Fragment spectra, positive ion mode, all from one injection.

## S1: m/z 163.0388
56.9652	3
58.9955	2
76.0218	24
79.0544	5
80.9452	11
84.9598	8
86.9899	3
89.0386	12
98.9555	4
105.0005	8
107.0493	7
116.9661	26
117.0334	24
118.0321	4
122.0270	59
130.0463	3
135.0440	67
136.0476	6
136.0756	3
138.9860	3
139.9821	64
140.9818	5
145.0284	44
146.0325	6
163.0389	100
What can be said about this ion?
[M+H-H2O]+ of C9H8O4; a weak lead is Caffeic acid, O=C(O)C=Cc1ccc(O)c(O)c1 or something close to it. Eluted at 2.3 min.

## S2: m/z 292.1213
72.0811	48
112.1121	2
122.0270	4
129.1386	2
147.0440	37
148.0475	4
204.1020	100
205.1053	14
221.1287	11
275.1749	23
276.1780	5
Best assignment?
Ion C12H22NO5S+, likely [M+H]+ of C12H21NO5S; structure open. Class: Carboxylic acids and derivatives. This scan alone may not settle the call. Eluted at 2.5 min.
Peak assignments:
  72.0811 = C4H10N+
  122.0270 = C3H8NO2S+
  147.0440 = C9H7O2+
  204.1020 = C12H14NO2+

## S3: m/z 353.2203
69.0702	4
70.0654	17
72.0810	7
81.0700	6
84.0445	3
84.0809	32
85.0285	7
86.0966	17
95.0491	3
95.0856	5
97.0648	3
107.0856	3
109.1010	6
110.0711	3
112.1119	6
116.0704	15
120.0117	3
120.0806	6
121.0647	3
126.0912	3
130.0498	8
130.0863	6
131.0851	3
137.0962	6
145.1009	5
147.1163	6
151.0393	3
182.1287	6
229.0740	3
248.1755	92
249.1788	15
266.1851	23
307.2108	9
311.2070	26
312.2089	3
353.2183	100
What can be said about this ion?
Small ions: 147.1163 C11H15+, 145.1009 C11H13+, 130.0498 C5H8NO3+, 120.0806 C8H10N+, 116.0704 C5H10NO2+, 112.1119 C7H14N+, 109.1010 C8H13+, 95.0856 C7H11+, 86.0966 C5H12N+, 85.0285 C4H5O2+, 84.0809 C5H10N+, 81.0700 C6H9+, 72.0810 C4H10N+, 70.0654 C4H8N+. Formula: undetermined. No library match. Eluted at 2.5 min.

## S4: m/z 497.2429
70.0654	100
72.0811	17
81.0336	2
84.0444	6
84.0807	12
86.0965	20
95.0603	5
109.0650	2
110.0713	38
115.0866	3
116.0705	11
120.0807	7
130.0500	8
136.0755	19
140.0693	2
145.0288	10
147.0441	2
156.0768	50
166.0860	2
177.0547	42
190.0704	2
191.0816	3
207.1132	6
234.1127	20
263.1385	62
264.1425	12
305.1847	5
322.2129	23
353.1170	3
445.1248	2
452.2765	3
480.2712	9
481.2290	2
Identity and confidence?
Small ions: 130.0500 C5H8NO3+, 120.0807 C8H10N+, 116.0705 C5H10NO2+, 86.0965 C5H12N+, 84.0807 C5H10N+, 84.0444 C4H6NO+, 72.0811 C4H10N+, 70.0654 C4H8N+. Formula: undetermined. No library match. Eluted at 2.5 min.

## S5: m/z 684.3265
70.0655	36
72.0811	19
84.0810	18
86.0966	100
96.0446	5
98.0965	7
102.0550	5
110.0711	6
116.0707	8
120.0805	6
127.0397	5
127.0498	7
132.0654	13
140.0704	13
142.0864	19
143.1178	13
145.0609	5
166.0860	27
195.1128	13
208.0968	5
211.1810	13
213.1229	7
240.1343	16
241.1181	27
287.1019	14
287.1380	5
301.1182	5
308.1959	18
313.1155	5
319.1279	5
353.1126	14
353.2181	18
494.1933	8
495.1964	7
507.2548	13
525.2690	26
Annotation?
Small ions: 132.0654 C5H10NO3+, 127.0498 C5H7N2O2+, 120.0805 C8H10N+, 116.0707 C5H10NO2+, 110.0711 C5H8N3+, 98.0965 C6H12N+, 86.0966 C5H12N+, 84.0810 C5H10N+, 72.0811 C4H10N+, 70.0655 C4H8N+. Formula: undetermined. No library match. Eluted at 2.5 min.

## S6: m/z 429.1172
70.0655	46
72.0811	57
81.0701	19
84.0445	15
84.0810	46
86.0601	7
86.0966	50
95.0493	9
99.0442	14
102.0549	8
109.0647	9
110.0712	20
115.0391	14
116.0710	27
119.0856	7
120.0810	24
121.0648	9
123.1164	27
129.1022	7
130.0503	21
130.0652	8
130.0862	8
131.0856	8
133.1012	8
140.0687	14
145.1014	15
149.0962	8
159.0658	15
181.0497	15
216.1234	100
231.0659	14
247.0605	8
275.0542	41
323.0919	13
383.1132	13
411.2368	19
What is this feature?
Losses from the precursor: CH2O2 to 383.1132. Small ions: 145.1014 C11H13+, 133.1012 C10H13+, 131.0856 C10H11+, 130.0652 C9H8N+, 130.0503 C5H8NO3+, 123.1164 C9H15+, 120.0810 C8H10N+, 119.0856 C9H11+, 116.0710 C5H10NO2+, 115.0391 C5H7O3+, 102.0549 C4H8NO2+, 99.0442 C5H7O2+, 95.0493 C6H7O+, 86.0966 C5H12N+, 86.0601 C4H8NO+, 84.0810 C5H10N+, 84.0445 C4H6NO+, 81.0701 C6H9+, 72.0811 C4H10N+, 70.0655 C4H8N+. Formula: undetermined. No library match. Eluted at 2.6 min.

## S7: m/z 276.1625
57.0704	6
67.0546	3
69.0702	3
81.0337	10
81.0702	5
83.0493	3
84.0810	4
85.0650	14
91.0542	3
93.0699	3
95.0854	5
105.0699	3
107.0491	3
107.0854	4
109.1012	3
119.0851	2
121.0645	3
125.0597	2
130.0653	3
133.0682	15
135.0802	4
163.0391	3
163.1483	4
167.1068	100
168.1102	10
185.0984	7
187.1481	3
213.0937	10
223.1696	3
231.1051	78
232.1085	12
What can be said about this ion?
Losses from the precursor: C2H7N to 231.1051. Tentative formulas, best first: C13H26NO3S+ 0.66. The first would be C13H25NO3S as [M+H]+. Assuming C13H26NO3S+: main product ions: 231.1051 C11H19O3S+, 213.0937 C11H17O2S+, 185.0984 C10H17OS+, 167.1068 C10H15O2+, 163.1483 C12H19+, 133.0682 C6H13OS+, 95.0854 C7H11+, 85.0650 C5H9O+, 84.0810 C5H10N+, 81.0702 C6H9+, 81.0337 C5H5O+, 57.0704 C4H9+. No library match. Eluted at 2.6 min.

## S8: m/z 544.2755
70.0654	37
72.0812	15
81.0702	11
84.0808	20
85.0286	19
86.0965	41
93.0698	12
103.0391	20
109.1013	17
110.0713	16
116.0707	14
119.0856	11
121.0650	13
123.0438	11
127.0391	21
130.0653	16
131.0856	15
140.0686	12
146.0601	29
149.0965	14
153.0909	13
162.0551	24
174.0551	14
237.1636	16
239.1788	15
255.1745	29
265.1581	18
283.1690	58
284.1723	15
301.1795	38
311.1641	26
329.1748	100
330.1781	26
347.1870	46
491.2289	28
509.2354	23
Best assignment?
Ion formula C26H42NO11+; adduct and structure open. Eluted at 2.7 min.
Peak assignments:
  81.0702 = C6H9+
  85.0286 = C4H5O2+
  93.0698 = C7H9+
  103.0391 = C4H7O3+
  109.1013 = C8H13+
  119.0856 = C9H11+
  121.0650 = C8H9O+
  123.0438 = C7H7O2+
  127.0391 = C6H7O3+
  131.0856 = C10H11+
  149.0965 = C10H13O+
  153.0909 = C9H13O2+
  162.0551 = C9H8NO2+
  174.0551 = C10H8NO2+
  237.1636 = C18H21+
  239.1788 = C18H23+
  255.1745 = C18H23O+
  265.1581 = C19H21O+
  283.1690 = C19H23O2+
  301.1795 = C19H25O3+
  347.1870 = C20H27O5+
  491.2289 = C26H35O9+
  509.2354 = C26H37O10+

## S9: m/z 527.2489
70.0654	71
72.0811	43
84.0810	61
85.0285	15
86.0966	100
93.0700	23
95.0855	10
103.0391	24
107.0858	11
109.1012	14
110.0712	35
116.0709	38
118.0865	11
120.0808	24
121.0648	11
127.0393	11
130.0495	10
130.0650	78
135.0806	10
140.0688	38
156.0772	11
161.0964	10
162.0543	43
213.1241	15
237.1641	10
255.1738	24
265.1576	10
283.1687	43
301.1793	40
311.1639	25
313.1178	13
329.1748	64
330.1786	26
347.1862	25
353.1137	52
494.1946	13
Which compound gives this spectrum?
Losses from the precursor: C6H12O6 to 347.1862. Small ions: 130.0650 C9H8N+, 130.0495 C5H8NO3+, 127.0393 C6H7O3+, 120.0808 C8H10N+, 118.0865 C5H12NO2+, 116.0709 C5H10NO2+, 110.0712 C5H8N3+, 109.1012 C8H13+, 107.0858 C8H11+, 103.0391 C4H7O3+, 95.0855 C7H11+, 93.0700 C7H9+, 86.0966 C5H12N+, 85.0285 C4H5O2+, 84.0810 C5H10N+, 72.0811 C4H10N+, 70.0654 C4H8N+. Formula: undetermined. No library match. Eluted at 2.8 min.

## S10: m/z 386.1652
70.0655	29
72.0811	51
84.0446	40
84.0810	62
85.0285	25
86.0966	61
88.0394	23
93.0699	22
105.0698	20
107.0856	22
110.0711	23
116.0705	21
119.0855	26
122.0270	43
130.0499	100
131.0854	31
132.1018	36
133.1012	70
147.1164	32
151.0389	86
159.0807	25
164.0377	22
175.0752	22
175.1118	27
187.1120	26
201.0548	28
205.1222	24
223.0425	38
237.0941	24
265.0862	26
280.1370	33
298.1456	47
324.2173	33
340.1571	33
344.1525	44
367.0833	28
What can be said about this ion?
Small ions: 147.1164 C11H15+, 133.1012 C10H13+, 131.0854 C10H11+, 130.0499 C5H8NO3+, 119.0855 C9H11+, 116.0705 C5H10NO2+, 110.0711 C5H8N3+, 107.0856 C8H11+, 105.0698 C8H9+, 93.0699 C7H9+, 88.0394 C3H6NO2+, 86.0966 C5H12N+, 85.0285 C4H5O2+, 84.0810 C5H10N+, 84.0446 C4H6NO+, 72.0811 C4H10N+, 70.0655 C4H8N+. Tentative formulas, best first: C18H28NO6S+ 0.20. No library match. Eluted at 2.8 min.

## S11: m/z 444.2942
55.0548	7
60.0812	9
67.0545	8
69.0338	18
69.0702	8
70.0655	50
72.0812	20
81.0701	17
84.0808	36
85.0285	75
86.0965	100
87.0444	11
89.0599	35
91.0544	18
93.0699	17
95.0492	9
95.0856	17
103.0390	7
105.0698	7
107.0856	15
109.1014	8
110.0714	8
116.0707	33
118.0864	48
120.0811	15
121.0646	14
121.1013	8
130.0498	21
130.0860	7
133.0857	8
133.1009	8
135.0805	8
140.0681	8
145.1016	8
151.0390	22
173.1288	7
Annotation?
Tentative formulas, best first: C23H42NO7+ 0.67. Assuming C23H42NO7+: assigned ions: 151.0390 C8H7O3+, 145.1016 C11H13+, 135.0805 C9H11O+, 133.1009 C10H13+, 133.0857 C6H13O3+, 121.1013 C9H13+, 121.0646 C8H9O+, 109.1014 C8H13+, 107.0856 C8H11+, 105.0698 C8H9+, 103.0390 C4H7O3+, 95.0856 C7H11+, 95.0492 C6H7O+, 93.0699 C7H9+, 91.0544 C7H7+, 89.0599 C4H9O2+, 87.0444 C4H7O2+, 85.0285 C4H5O2+, 81.0701 C6H9+, 69.0702 C5H9+, 69.0338 C4H5O+, 67.0545 C5H7+, 55.0548 C4H7+. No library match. Eluted at 2.8 min.

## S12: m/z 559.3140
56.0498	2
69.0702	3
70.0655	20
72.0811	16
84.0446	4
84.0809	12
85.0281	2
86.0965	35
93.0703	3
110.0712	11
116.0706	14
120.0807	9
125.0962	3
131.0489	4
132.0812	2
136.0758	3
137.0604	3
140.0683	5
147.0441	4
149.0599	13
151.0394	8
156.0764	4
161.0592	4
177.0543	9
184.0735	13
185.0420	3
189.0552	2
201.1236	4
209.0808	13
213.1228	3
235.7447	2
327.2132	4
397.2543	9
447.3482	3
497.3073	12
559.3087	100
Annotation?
Small ions: 156.0764 C6H10N3O2+, 137.0604 C8H9O2+, 132.0812 C9H10N+, 120.0807 C8H10N+, 116.0706 C5H10NO2+, 110.0712 C5H8N3+, 93.0703 C7H9+, 86.0965 C5H12N+, 85.0281 C4H5O2+, 84.0809 C5H10N+, 84.0446 C4H6NO+, 72.0811 C4H10N+, 70.0655 C4H8N+, 69.0702 C5H9+, 56.0498 C3H6N+. Formula: undetermined. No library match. Eluted at 2.8 min.

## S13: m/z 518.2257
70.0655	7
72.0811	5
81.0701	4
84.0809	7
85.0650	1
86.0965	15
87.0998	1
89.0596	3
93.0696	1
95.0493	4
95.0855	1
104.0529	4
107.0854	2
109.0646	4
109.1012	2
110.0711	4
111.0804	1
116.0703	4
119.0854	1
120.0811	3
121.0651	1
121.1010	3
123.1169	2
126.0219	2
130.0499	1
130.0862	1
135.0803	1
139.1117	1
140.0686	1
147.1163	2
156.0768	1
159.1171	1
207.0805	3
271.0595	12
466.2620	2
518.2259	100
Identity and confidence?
Small ions: 159.1171 C12H15+, 147.1163 C11H15+, 130.0499 C5H8NO3+, 123.1169 C9H15+, 121.1010 C9H13+, 121.0651 C8H9O+, 120.0811 C8H10N+, 119.0854 C9H11+, 116.0703 C5H10NO2+, 110.0711 C5H8N3+, 109.1012 C8H13+, 107.0854 C8H11+, 95.0855 C7H11+, 95.0493 C6H7O+, 93.0696 C7H9+, 89.0596 C4H9O2+, 86.0965 C5H12N+, 85.0650 C5H9O+, 84.0809 C5H10N+, 81.0701 C6H9+, 72.0811 C4H10N+, 70.0655 C4H8N+. Tentative formulas, best first: C20H40NO12S+ 0.30. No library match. Eluted at 2.8 min.

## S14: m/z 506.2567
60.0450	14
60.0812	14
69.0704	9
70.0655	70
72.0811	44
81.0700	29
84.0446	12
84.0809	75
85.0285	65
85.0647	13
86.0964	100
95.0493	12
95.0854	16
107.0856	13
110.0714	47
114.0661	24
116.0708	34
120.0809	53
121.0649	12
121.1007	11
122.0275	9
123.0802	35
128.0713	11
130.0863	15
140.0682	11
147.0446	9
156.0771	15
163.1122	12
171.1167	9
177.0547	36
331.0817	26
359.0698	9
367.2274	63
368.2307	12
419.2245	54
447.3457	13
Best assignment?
Small ions: 171.1167 C13H15+, 163.1122 C11H15O+, 128.0713 C6H10NO2+, 121.1007 C9H13+, 120.0809 C8H10N+, 116.0708 C5H10NO2+, 114.0661 C4H8N3O+, 107.0856 C8H11+, 95.0854 C7H11+, 86.0964 C5H12N+, 85.0285 C4H5O2+, 84.0809 C5H10N+, 84.0446 C4H6NO+, 81.0700 C6H9+, 72.0811 C4H10N+, 70.0655 C4H8N+, 69.0704 C5H9+, 60.0812 C3H10N+, 60.0450 C2H6NO+. Tentative formulas, best first: C30H37ClN3O2+ 0.18. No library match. Eluted at 2.9 min.

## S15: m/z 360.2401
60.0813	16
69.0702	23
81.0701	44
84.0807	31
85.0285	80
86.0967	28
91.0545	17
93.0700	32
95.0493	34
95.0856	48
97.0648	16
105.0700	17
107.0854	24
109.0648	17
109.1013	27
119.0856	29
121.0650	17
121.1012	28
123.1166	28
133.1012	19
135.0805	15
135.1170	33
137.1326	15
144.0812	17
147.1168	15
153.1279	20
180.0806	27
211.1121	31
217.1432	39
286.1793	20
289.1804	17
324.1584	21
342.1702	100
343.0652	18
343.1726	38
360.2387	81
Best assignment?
Small ions: 153.1279 C10H17O+, 147.1168 C11H15+, 144.0812 C10H10N+, 137.1326 C10H17+, 135.1170 C10H15+, 133.1012 C10H13+, 123.1166 C9H15+, 121.1012 C9H13+, 121.0650 C8H9O+, 119.0856 C9H11+, 109.1013 C8H13+, 107.0854 C8H11+, 105.0700 C8H9+, 95.0856 C7H11+, 93.0700 C7H9+, 91.0545 C7H7+, 86.0967 C5H12N+, 85.0285 C4H5O2+, 84.0807 C5H10N+, 81.0701 C6H9+, 69.0702 C5H9+, 60.0813 C3H10N+. Formula: undetermined. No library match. Eluted at 3.0 min.

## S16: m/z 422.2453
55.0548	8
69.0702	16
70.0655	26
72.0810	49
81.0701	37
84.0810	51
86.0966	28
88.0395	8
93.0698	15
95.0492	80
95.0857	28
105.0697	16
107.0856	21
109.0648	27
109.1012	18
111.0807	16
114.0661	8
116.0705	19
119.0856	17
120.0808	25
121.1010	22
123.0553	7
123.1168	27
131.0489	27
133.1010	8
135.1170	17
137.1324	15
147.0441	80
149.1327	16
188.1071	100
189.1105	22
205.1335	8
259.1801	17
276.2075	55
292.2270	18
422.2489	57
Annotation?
Small ions: 149.1327 C11H17+, 137.1324 C10H17+, 135.1170 C10H15+, 133.1010 C10H13+, 123.1168 C9H15+, 121.1010 C9H13+, 120.0808 C8H10N+, 119.0856 C9H11+, 116.0705 C5H10NO2+, 114.0661 C4H8N3O+, 111.0807 C7H11O+, 109.1012 C8H13+, 107.0856 C8H11+, 105.0697 C8H9+, 95.0857 C7H11+, 93.0698 C7H9+, 88.0395 C3H6NO2+, 86.0966 C5H12N+, 84.0810 C5H10N+, 81.0701 C6H9+, 72.0810 C4H10N+, 70.0655 C4H8N+, 69.0702 C5H9+, 55.0548 C4H7+. Tentative formulas, best first: C23H37NO4P+ 0.23. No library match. Eluted at 3.0 min.

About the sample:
Source: Mus musculus
MS platform: Q Exactive
Study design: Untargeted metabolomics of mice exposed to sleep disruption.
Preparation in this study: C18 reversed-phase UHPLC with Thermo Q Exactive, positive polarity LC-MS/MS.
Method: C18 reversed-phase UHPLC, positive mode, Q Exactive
Strain: C57BL/6N
Treatment: sleep disruption (group not specified)
Title: ONR MouseStudy
